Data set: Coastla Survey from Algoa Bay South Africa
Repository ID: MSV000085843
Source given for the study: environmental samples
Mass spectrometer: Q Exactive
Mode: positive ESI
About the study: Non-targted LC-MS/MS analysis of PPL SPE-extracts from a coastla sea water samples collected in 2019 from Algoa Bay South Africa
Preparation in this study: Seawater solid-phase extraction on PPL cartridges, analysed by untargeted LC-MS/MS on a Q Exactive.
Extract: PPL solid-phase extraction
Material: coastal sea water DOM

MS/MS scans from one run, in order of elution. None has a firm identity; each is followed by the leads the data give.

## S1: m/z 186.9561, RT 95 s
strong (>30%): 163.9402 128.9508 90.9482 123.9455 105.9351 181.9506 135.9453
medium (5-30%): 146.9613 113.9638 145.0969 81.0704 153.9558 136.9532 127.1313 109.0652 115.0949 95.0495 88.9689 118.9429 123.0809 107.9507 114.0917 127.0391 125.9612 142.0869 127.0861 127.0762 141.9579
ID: Reads as inorganic or metal-containing ion. Estimated probability 0.80.

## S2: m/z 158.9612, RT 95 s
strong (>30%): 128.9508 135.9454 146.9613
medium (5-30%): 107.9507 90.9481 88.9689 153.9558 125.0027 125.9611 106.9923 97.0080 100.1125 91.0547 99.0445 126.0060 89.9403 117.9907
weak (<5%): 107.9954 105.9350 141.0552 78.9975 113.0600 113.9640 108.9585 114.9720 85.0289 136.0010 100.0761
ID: Reads as inorganic or metal-containing ion. Estimated probability 0.80.

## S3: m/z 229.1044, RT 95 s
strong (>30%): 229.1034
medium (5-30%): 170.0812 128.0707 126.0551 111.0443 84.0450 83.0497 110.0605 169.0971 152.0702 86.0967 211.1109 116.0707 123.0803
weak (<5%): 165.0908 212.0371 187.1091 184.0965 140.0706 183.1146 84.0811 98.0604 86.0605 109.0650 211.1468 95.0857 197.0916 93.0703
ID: Low-mass fragments fit 170.0812 C8H12NO3+, 169.0971 C8H13N2O2+, 98.0604 C5H8NO+, 93.0703 C7H9+, 86.0967 C5H12N+, 84.0811 C5H10N+. Often a marker: 86.0967 (leucine or isoleucine immonium), 84.0811 (lysine or pipecolate immonium); isomers are possible.

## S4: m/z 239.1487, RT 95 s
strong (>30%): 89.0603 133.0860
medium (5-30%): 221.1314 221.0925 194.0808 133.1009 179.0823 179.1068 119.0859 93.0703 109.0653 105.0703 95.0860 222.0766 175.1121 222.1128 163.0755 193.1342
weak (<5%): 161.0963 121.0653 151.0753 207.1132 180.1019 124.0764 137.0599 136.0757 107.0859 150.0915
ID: Tentative formulas, best first: C10H23O6+ (48% of fragment height). If right, neutral C10H22O6, [M+H]+. If C10H23O6+: assigned ions: 151.0753 C9H11O2+, 137.0599 C8H9O2+, 121.0653 C8H9O+, 119.0859 C9H11+, 109.0653 C7H9O+, 105.0703 C8H9+, 95.0860 C7H11+, 93.0703 C7H9+, 89.0603 C4H9O2+.

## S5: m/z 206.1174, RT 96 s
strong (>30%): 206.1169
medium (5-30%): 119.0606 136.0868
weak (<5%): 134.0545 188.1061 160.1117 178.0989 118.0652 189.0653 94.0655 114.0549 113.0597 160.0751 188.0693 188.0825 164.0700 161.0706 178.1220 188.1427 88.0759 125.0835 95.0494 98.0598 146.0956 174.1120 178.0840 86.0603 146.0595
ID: Ion formula probably C12H16NO2+.

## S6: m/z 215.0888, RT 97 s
strong (>30%): 215.0888 [C8H16NaO5+ (precursor)] 139.0727 [C6H12NaO2+]
medium (5-30%): 151.0728 [C7H12NaO2+] 197.1292 116.0709
weak (<5%): 95.0495 [C6H7O+] 109.0654 [C7H9O+] 112.0761 86.0969 198.1132 153.0888 [C7H14NaO2+] 170.0808 81.0704 [C6H9+] 114.0552 196.9622 111.0443 [C6H7O2+] 93.0700 [C7H9+] 123.0808 198.0588 125.0602 [C7H9O2+] 155.0825 86.0606 110.0607 84.0449 140.0711 137.0962 87.0558 137.0596 [C8H9O2+]
ID: Ion C8H16NaO5+, likely [M+Na]+ of C8H16O5; structure open. Estimated probability 0.87.

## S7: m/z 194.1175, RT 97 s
strong (>30%): 194.1168 [C11H16NO2+ (precursor)]
medium (5-30%): 176.1066 [C11H14NO+] 91.0547 [C7H7+] 148.1118 [C10H14N+] 130.0168 176.0685
weak (<5%): 170.9731 134.0964 [C9H12N+] 176.0817 147.1173 166.0855 [C9H12NO2+] 162.0911 [C10H12NO+] 94.0653 [C6H8N+] 152.0702 [C8H10NO2+] 148.0753 [C9H10NO+] 138.0552 [C7H8NO2+] 134.0595 [C8H8NO+] 135.0435 [C8H7O2+] 142.9775 152.0813 136.0749 [C8H10NO+] 121.0884 135.0550 141.9699 120.0805 [C8H10N+] 93.0700 [C7H9+] 110.0600 [C6H8NO+] 99.0442 [C5H7O2+]
ID: Ion C11H16NO2+, likely [M+H]+ of C11H15NO2; structure open. Estimated probability 0.81.

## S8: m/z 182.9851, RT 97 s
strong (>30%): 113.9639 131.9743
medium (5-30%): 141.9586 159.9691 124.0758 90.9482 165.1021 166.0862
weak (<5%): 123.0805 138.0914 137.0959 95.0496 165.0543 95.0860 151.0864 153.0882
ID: Likely iron adduct ion: FeC5H7N2O2+. This scan alone may not settle the call. Estimated probability 0.84.
